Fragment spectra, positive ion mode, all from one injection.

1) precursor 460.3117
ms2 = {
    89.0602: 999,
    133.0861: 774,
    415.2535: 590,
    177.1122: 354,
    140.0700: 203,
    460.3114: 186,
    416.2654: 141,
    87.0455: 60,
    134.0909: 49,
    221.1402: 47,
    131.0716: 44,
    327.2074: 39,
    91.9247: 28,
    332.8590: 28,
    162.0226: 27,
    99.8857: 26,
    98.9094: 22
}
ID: Tentative composition C20H46NO10+. Estimated probability 0.90. Retention 129 s.

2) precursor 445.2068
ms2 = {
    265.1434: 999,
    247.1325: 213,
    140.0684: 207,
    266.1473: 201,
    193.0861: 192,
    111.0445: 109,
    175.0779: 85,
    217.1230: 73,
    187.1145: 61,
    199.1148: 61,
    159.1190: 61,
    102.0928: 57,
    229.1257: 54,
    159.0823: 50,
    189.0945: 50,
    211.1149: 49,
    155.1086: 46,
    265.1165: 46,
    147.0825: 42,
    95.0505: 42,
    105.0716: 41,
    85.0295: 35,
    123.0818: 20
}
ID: Losses from the precursor: C6H12O6 to 265.1434. Likely dihydrophaseic acid 4-O-glucoside, CC(C=CC1(O)C2(C)COC1(C)CC(OC1OC(CO)C(O)C(O)C1O)C2)=CC(=O)O or a close isomer (C21H32O10, [M+H]+). This scan alone may not settle the call. Estimated probability 0.72. Retention 129 s.
Possible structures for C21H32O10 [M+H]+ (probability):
- 72% dihydrophaseic acid 4-O-glucoside, CC(C=CC1(O)C2(C)COC1(C)CC(OC1OC(CO)C(O)C(O)C1O)C2)=CC(=O)O
- 28% other

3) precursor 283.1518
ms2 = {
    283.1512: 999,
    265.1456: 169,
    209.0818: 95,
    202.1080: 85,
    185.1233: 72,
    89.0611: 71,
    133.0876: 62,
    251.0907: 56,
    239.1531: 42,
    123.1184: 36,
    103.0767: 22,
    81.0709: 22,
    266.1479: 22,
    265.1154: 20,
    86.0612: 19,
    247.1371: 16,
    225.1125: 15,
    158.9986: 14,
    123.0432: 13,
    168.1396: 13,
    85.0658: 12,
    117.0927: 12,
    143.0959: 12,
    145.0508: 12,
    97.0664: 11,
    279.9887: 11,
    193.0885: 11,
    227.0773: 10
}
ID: Tentative composition C13H24NaO5+. This scan alone may not settle the call. Retention 129 s.

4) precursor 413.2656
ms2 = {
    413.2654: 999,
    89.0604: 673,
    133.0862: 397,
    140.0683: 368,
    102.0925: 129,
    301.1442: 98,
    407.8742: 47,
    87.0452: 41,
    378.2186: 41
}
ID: Likely Dioctyl Phthalate, CCCCCCCCOC(=O)c1ccccc1C(=O)OCCCCCCCC or a close isomer (C24H38O4, [M+Na]+). Estimated probability 0.70. Retention 130 s.
Possible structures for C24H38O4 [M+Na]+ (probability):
- 27% Dioctyl Phthalate, CCCCCCCCOC(=O)c1ccccc1C(=O)OCCCCCCCC
- 5% dioctyl benzene-1,4-dicarboxylate, CCCCCCCCOC(=O)c1ccc(C(=O)OCCCCCCCC)cc1
- 5% Bis(2-ethylhexyl) terephthalate, CCCCC(CC)COC(=O)c1ccc(C(=O)OCC(CC)CCCC)cc1
- 63% other

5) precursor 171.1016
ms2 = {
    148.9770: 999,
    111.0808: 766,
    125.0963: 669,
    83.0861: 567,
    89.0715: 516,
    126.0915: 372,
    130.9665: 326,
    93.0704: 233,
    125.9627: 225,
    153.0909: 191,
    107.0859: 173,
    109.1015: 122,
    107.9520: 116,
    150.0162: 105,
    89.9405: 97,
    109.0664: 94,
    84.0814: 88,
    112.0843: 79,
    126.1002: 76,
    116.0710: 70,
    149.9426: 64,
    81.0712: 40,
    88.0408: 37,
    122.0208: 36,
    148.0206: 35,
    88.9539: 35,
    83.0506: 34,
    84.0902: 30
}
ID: Losses from the precursor: H2O to 153.0909, CH2O2 to 125.0963, C2H4O2 to 111.0808, CH2O2 + H2O to 107.0859. C9H15O3+; most likely C9H14O3 as [M+H]+. No structure assigned. Estimated probability 0.88. Retention 133 s.

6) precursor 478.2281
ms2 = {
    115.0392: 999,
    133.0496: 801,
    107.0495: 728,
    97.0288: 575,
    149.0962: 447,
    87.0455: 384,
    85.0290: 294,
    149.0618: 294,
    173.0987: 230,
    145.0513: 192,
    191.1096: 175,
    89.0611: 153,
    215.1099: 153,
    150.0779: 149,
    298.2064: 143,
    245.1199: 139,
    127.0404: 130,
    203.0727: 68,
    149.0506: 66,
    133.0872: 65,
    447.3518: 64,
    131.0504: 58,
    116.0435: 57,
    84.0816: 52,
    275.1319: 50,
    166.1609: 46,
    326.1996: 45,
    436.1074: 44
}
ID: Fragment formulas: 133.0496 C5H9O4+, 115.0392 C5H7O3+. [M+NH4]+ of C21H32O11; a weak lead is CC(CCc1ccc(O)cc1)OC1OC(COC2OCC(O)(CO)C2O)C(O)C(O)C1O or something close to it. Estimated probability 0.62. Retention 133 s.
Possible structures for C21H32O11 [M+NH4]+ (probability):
- 62% CC(CCc1ccc(O)cc1)OC1OC(COC2OCC(O)(CO)C2O)C(O)C(O)C1O
- 6% CC(CCc1ccc(O)cc1)OC1OC(COC2OC(CO)C(O)C2O)C(O)C(O)C1O
- 3% CC(CCc1ccc(O)cc1)OC1OC(COC2OCC(O)C(O)C2O)C(O)C(O)C1O
- 29% other

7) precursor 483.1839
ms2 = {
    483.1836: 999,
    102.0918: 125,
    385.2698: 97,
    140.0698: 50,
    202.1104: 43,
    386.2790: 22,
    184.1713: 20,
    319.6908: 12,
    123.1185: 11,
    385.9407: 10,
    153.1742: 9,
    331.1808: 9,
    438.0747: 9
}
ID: The ion is C21H32NaO11+. This scan alone may not settle the call. Retention 133 s.

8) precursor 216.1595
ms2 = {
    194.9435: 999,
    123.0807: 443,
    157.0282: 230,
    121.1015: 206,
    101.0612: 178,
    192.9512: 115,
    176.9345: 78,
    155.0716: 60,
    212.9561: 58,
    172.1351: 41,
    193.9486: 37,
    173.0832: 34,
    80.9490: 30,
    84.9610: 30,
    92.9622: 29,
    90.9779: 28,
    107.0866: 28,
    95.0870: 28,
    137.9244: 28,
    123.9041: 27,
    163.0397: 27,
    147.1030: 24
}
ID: Fragments: 123.0807 C8H11O+, 121.1015 C9H13+. C11H22NO3+; most likely C11H18O3 as [M+NH4]+. No structure assigned. Some main peaks are unassigned, so the spectrum may be mixed. Retention 134 s.

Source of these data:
Listed for the study as a whole: Homo sapiens, environmental samples
Instrument: Orbitrap (Q-Exactive)
Preparation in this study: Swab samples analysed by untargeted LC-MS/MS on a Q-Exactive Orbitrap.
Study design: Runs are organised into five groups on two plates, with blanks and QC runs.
Sample metadata: material: swab
MassIVE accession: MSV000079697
